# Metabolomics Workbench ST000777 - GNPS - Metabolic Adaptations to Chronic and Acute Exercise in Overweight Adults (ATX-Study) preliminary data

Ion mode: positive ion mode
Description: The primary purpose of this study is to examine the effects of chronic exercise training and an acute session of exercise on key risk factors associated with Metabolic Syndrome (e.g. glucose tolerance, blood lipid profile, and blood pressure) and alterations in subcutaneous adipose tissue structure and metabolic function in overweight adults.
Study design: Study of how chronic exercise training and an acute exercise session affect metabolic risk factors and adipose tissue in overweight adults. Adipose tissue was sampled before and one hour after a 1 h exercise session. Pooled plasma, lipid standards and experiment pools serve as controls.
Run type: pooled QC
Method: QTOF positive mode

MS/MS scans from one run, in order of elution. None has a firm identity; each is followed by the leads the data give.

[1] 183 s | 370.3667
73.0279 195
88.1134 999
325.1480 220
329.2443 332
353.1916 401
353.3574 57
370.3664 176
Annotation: Best ion formula, uncertain: C23H48NO2+.

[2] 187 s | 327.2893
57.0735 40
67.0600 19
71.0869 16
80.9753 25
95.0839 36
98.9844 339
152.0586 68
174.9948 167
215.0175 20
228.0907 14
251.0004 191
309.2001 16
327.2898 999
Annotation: Best ion formula, uncertain: C20H39O3+. Another ion of the same compound would help confirm this.

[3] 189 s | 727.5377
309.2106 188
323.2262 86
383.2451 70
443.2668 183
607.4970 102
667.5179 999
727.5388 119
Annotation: Formula candidates: C40H76N2O7P+, score 0.38. Precursor loses C2H4O2 to 667.5179.

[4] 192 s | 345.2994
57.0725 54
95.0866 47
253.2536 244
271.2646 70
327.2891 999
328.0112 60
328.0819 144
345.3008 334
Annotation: Likely formula C20H40O4 ([M+H]+, ion C20H41O4+). This scan alone may not settle the call.
Annotated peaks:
  m/z 253.2536 C17H33O+ (loss of C3H8O3)
  m/z 271.2646 C17H35O2+ (loss of C3H6O2)
  m/z 327.2891 C20H39O3+ (loss of H2O)
  m/z 345.3008 C20H41O4+ (precursor)

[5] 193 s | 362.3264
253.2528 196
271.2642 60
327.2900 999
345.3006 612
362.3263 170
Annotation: Probably MG 17:0, C20H40O4, as [M+NH4]+.
Annotated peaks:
  m/z 253.2528 C17H33O+
  m/z 271.2642 C17H35O2+ (loss of C3H9NO2)
  m/z 327.2900 C20H39O3+ (loss of H2O + NH3)
  m/z 345.3006 C20H41O4+ (loss of NH3)
  m/z 362.3263 C20H44NO4+ (precursor)

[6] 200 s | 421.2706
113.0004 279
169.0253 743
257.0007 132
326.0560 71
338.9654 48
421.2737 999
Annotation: Formula candidates: C21H42O6P+, score 0.56. If right, neutral C21H41O6P, [M+H]+. If C21H42O6P+: assigned ions: 169.0253 C4H10O5P+, 113.0004 CH6O4P+.

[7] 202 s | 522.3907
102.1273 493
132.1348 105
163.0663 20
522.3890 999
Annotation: Best ion formula, uncertain: C27H57NO6P+.
Annotated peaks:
  m/z 102.1273 C6H16N+
  m/z 522.3890 C27H57NO6P+ (precursor)

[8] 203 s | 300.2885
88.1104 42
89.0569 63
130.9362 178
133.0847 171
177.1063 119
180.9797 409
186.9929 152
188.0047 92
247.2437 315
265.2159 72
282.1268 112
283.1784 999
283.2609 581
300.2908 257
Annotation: Best ion formula, uncertain: C18H38NO2+. Some main peaks are unassigned, so the spectrum may be mixed.

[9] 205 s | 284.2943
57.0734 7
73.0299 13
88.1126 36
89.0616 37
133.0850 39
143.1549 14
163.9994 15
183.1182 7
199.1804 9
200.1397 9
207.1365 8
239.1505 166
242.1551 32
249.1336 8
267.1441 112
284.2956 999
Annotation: Best ion formula, uncertain: C18H38NO+.

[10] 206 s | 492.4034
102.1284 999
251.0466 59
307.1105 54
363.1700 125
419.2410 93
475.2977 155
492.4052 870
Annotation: Formula candidates: C30H54NO4+, score 0.26. Fragments with one fitting formula: 102.1284 C6H16N+.

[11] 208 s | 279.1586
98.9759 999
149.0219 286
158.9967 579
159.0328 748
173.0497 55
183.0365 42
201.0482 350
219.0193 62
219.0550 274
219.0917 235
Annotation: Probably not a sample metabolite as such: calcium adduct ion, CaC10H27N2O4+.

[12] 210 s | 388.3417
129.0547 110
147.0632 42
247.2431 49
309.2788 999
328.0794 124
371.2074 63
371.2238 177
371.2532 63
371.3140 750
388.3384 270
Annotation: Formula candidates: C22H46NO4+, score 0.81. If C22H46NO4+: fragment formulas: 371.3140 C22H43O4+, 309.2788 C20H37O2+, 129.0547 C6H9O3+.

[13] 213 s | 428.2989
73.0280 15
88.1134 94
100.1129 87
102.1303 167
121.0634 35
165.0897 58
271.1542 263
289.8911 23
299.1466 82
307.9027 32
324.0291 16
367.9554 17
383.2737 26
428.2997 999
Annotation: Fragments with one fitting formula: 100.1129 C6H14N+, 73.0280 C3H5O2+.

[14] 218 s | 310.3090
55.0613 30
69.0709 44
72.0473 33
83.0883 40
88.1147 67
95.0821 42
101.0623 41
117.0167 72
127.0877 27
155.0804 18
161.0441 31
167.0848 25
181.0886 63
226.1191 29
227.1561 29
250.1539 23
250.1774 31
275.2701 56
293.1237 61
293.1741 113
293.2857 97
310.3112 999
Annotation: Best ion formula, uncertain: C20H40NO+. The call may need more than this one scan.

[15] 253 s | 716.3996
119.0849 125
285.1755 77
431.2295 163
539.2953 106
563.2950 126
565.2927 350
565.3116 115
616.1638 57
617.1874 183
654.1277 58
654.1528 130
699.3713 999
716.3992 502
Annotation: Fragments with one fitting formula: 119.0849 C9H11+.

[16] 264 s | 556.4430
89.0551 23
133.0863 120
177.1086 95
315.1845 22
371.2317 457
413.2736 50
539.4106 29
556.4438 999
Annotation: Formula candidates: C32H59N3NaO3+, score 0.23. Fragments with one fitting formula: 133.0863 C6H13O3+. Often a marker: 133.0863 (polyethylene glycol unit); isomers are possible.

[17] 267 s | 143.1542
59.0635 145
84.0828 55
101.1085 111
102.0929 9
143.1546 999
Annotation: Best ion formula, uncertain: C8H19N2+. The call may need more than this one scan.

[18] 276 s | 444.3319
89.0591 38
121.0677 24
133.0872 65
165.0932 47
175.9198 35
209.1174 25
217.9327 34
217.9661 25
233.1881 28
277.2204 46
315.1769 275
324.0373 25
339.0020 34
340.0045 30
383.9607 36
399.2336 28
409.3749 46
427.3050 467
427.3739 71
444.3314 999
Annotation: [M+NH4]+ of C24H42O6; best candidate, uncertain: CC(C)(C)CC(C)(C)c1ccc(OCCOCCOCCOCCOCCO)cc1. Class: Benzene and substituted derivatives. This scan alone may not settle the call.
Annotated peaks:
  m/z 209.1174 C12H17O3+
  m/z 427.3050 C24H43O6+ (loss of NH3)
  m/z 444.3314 C24H46NO6+ (precursor)
Chance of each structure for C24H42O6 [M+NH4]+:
  CC(C)(C)CC(C)(C)c1ccc(OCCOCCOCCOCCOCCO)cc1 64%
  CCCCCC(C)(C)c1ccc(OCCOCCOCCOCCOCCO)cc1 4%
  none of these 32%

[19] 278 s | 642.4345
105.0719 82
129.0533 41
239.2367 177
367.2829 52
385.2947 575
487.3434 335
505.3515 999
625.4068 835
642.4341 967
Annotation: Precursor loses NH3 to 625.4068.

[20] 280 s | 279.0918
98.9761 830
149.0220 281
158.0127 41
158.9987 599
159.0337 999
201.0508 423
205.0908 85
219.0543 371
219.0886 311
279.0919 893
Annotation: Likely metal adduct ion.

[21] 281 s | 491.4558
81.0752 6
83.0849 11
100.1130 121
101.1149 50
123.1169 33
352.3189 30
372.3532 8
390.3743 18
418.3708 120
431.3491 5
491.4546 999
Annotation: Fragments with one fitting formula: 123.1169 C9H15+, 100.1130 C6H14N+, 83.0849 C6H11+.

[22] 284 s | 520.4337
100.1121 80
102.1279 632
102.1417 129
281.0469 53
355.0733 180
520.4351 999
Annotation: Formula candidates: C32H58NO4+, score 0.15. Fragments with one fitting formula: 102.1279 C6H16N+, 100.1121 C6H14N+.
